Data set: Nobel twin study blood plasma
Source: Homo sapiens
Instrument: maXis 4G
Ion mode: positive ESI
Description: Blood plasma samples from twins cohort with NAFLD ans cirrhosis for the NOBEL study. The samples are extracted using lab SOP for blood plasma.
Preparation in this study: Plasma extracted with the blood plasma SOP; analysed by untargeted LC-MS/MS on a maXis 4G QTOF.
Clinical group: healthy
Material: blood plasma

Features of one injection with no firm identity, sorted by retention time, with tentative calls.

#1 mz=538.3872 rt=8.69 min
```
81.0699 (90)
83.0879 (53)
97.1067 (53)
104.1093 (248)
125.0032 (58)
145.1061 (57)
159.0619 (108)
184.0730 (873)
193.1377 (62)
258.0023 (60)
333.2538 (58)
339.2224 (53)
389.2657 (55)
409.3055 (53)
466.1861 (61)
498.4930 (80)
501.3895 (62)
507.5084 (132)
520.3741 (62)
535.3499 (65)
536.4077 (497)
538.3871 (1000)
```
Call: A weak lead: LPC 19:0, C27H56NO7P, [M+H]+.

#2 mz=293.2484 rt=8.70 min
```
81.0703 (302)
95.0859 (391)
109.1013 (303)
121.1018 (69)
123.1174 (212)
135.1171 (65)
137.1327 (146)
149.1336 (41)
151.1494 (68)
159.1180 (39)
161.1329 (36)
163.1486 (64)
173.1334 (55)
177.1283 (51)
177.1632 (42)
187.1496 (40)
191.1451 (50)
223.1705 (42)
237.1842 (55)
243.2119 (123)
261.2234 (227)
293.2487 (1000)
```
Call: A weak lead: FA 18:3 methyl ester, C19H32O2, [M+H]+.
Fragment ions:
81.0703 C6H9+
95.0859 C7H11+
109.1013 C8H13+
121.1018 C9H13+
123.1174 C9H15+
135.1171 C10H15+
137.1327 C10H17+
149.1336 C11H17+
151.1494 C11H19+
159.1180 C12H15+
161.1329 C12H17+
163.1486 C12H19+
177.1283 C12H17O+
177.1632 C13H21+
223.1705 C14H23O2+ (C5H10 lost)
237.1842 C15H25O2+ (C4H8 lost)
243.2119 C18H27+ (CH6O2 lost)
261.2234 C18H29O+ (CH4O lost)
293.2487 C19H33O2+ (precursor)

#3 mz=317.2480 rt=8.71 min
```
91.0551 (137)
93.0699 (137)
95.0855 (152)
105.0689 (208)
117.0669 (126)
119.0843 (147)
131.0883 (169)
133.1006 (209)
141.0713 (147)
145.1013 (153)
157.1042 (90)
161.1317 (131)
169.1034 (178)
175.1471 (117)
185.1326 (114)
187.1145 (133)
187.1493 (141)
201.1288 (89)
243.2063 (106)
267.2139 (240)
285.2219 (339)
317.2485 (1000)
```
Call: Ion C21H33O2+, likely [M+H]+ of C21H32O2; structure open.

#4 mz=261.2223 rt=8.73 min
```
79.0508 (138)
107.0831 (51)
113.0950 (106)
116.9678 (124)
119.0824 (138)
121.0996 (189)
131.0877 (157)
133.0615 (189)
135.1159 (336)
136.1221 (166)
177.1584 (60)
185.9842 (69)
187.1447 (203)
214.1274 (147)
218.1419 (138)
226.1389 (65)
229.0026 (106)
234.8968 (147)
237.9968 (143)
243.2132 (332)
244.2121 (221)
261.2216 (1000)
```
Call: Ion formula probably C18H29O+. Much of the strong signal is not assigned to this ion.

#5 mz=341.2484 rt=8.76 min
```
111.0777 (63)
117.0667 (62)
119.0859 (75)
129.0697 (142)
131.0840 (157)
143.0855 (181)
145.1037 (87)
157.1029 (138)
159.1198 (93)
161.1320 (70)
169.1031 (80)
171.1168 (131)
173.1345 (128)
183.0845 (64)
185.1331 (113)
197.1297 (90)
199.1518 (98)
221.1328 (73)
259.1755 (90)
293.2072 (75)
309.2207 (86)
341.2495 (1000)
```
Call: The ion is C23H33O2+.

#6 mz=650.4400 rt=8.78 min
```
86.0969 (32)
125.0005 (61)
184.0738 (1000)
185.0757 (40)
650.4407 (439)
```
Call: A weak lead: PC 25:1;O, C33H64NO9P, [M+H]+.
Fragment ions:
125.0005 C2H6O4P+
184.0738 C5H15NO4P+
650.4407 C33H65NO9P+ (precursor)

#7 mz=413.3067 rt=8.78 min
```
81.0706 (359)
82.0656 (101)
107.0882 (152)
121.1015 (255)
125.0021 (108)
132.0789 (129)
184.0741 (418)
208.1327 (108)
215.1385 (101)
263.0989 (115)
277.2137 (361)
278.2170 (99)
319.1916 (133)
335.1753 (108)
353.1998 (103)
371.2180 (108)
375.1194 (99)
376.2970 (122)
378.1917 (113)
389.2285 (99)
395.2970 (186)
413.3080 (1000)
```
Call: Neutral losses: H2O to 395.2970. By mass alone: 121.1015 C9H13+, 82.0656 C5H8N+, 81.0706 C6H9+.

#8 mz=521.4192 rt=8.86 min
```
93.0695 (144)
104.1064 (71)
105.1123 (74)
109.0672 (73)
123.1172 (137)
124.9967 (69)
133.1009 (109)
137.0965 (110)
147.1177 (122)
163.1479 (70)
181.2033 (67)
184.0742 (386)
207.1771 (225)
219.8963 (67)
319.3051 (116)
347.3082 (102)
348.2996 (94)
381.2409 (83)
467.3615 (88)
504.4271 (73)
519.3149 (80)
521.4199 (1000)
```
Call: By mass alone: 147.1177 C11H15+, 123.1172 C9H15+, 104.1064 C5H14NO+. Often a marker: 104.1064 (choline); isomers are possible.
